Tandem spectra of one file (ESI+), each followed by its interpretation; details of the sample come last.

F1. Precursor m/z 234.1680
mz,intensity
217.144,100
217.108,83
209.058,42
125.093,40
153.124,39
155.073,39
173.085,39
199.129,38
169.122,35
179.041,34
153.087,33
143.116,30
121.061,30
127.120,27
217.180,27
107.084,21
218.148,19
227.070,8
The ion is C11H24NO4+. A better scan would help confirm this. Some main peaks are unassigned, so the spectrum may be mixed. Elutes at 4.5 min.

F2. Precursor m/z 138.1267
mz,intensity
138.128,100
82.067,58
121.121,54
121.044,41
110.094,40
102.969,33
Ion formula probably C9H16N+. A better scan would help confirm this. Some main peaks are unassigned, so the spectrum may be mixed. Elutes at 4.9 min.

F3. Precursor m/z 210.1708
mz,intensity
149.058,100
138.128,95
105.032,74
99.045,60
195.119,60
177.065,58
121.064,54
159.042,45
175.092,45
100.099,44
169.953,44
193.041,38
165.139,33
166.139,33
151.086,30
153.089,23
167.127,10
By mass alone: 165.139 C10H17N2+, 138.128 C9H16N+. Elutes at 4.8 min.

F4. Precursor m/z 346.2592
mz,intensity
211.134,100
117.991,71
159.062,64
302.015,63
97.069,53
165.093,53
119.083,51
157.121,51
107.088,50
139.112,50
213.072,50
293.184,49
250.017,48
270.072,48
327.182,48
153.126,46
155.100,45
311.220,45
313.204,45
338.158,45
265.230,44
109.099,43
Ion formula probably C18H36NO5+. Some main peaks are unassigned, so the spectrum may be mixed. Elutes at 4.6 min.

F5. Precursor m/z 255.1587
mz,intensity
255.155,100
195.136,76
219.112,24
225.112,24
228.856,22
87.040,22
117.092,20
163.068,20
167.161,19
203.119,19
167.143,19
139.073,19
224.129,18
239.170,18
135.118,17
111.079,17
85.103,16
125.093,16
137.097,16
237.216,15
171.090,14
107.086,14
By mass alone: 137.097 C9H13O+, 117.092 C6H13O2+, 107.086 C8H11+. Elutes at 4.7 min.

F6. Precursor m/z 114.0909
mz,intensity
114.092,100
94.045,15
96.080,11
Ion C6H12NO+, likely [M+H]+ of C6H11NO; structure open. Elutes at 4.7 min.

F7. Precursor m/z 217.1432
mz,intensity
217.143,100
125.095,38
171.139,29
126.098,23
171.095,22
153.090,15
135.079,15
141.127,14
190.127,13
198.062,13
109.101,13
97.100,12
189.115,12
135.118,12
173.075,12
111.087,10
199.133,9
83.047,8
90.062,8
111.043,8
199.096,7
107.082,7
Ion C11H21O4+, likely [M+H]+ of C11H20O4; structure open. Elutes at 4.5 min.

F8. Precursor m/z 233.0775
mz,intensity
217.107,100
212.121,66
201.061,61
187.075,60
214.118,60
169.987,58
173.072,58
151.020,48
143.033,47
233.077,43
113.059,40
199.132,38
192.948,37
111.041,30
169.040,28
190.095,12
Ion formula probably C11H14NaO4+. A better scan would help confirm this. Some main peaks are unassigned, so the spectrum may be mixed. Elutes at 4.9 min.

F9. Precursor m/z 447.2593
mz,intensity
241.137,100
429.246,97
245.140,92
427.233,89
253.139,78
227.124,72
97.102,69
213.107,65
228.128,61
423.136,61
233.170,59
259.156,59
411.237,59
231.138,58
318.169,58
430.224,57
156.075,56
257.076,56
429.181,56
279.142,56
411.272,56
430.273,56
Ion formula probably C22H39O9+. A better scan would help confirm this. Some main peaks are unassigned, so the spectrum may be mixed. Elutes at 4.7 min.

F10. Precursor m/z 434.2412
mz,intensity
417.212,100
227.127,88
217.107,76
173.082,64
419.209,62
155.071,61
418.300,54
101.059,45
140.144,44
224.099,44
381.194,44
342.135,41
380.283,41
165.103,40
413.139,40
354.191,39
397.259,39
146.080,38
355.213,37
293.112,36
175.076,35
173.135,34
Ion formula probably C20H36NO9+. A better scan would help confirm this. Elutes at 4.7 min.

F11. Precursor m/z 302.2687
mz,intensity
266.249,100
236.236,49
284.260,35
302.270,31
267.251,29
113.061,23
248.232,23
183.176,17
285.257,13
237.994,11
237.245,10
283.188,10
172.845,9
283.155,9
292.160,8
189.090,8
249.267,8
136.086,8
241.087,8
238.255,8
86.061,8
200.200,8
Ion formula probably C17H36NO3+. Confidence 0.82. Elutes at 4.7 min.
Annotated peaks: 86.061: C4H8NO+; 113.061: C6H9O2+; 200.200: C12H26NO+; 236.236: C16H30N+; 266.249: C17H32NO+; 284.260: C17H34NO2+; 302.270: C17H36NO3+ (precursor)

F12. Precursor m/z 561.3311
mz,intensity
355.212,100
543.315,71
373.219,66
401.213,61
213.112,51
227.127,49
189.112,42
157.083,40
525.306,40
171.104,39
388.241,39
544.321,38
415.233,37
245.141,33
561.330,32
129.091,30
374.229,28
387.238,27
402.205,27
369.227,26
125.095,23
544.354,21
Ion formula probably C28H49O11+. A better scan would help confirm this. Confidence 0.56. Elutes at 5.1 min.
Annotated peaks: 129.091: C7H13O2+; 189.112: C9H17O4+; 213.112: C11H17O4+; 227.127: C12H19O4+; 355.212: C19H31O6+; 369.227: C20H33O6+; 373.219: C19H33O7+; 387.238: C20H35O7+; 415.233: C21H35O8+; 525.306: C28H45O9+; 543.315: C28H47O10+; 544.321: C28H48O10+•; 561.330: C28H49O11+ (precursor)

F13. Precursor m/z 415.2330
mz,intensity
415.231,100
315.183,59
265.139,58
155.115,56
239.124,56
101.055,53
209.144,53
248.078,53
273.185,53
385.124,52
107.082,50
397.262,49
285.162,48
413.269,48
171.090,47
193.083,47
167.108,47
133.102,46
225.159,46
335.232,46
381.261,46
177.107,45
Ion formula probably C21H35O8+. A better scan would help confirm this. Some main peaks are unassigned, so the spectrum may be mixed. Elutes at 4.4 min.

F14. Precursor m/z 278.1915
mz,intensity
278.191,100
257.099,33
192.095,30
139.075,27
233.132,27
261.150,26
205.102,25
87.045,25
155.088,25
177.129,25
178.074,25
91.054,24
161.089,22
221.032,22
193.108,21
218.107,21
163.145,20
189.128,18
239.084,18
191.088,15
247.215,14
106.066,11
The ion is C20H24N+. A better scan would help confirm this. Elutes at 4.6 min.

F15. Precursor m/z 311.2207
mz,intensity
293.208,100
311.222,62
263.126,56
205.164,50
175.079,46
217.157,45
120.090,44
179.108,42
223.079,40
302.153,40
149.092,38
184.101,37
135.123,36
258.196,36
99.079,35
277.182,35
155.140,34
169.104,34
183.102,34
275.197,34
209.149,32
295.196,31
The ion is C18H31O4+. A better scan would help confirm this. Some main peaks are unassigned, so the spectrum may be mixed. Elutes at 4.6 min.

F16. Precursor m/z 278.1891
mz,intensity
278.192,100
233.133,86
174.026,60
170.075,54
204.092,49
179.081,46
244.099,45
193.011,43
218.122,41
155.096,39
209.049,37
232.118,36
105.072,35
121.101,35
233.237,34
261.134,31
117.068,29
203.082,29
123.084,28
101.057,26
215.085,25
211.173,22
Ion formula probably C20H24N+. Some main peaks are unassigned, so the spectrum may be mixed. Elutes at 4.8 min.

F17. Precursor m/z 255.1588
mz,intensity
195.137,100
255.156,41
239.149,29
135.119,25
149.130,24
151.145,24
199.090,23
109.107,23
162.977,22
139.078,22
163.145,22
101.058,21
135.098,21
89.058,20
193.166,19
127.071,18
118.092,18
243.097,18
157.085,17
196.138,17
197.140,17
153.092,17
Ion formula probably C14H23O4+. Some main peaks are unassigned, so the spectrum may be mixed. Elutes at 4.6 min.

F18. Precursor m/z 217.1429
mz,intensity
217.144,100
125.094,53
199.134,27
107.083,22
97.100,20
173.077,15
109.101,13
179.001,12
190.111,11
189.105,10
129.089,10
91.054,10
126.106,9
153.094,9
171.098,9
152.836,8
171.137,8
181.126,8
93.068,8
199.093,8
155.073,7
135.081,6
Ion C11H21O4+, likely [M+H]+ of C11H20O4; structure open. Elutes at 4.4 min.

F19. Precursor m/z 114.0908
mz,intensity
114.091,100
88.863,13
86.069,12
The ion is C6H12NO+. A better scan would help confirm this. Elutes at 4.4 min.

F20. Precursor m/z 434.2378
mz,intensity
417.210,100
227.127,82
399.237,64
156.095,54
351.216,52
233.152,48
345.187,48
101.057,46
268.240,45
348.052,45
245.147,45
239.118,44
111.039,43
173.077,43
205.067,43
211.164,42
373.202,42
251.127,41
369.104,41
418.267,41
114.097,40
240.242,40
The ion is C20H36NO9+. A better scan would help confirm this. Some main peaks are unassigned, so the spectrum may be mixed. Elutes at 4.7 min.

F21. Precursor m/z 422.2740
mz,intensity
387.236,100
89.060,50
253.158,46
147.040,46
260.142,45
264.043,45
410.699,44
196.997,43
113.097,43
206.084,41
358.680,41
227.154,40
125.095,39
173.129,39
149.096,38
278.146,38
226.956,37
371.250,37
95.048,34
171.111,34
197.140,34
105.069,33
Precursor loses H2O + NH3 to 387.236. By mass alone: 105.069 C8H9+, 89.060 C4H9O2+. Possible markers: 89.060 (polyethylene glycol unit). Elutes at 4.6 min.

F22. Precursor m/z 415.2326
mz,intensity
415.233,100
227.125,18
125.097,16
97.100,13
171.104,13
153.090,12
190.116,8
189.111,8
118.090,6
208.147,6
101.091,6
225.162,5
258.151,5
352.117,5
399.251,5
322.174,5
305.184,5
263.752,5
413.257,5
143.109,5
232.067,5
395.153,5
The ion is C21H35O8+. A better scan would help confirm this. Elutes at 4.4 min.

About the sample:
Source given for the study: Homo sapiens
MS platform: maXis
Preparation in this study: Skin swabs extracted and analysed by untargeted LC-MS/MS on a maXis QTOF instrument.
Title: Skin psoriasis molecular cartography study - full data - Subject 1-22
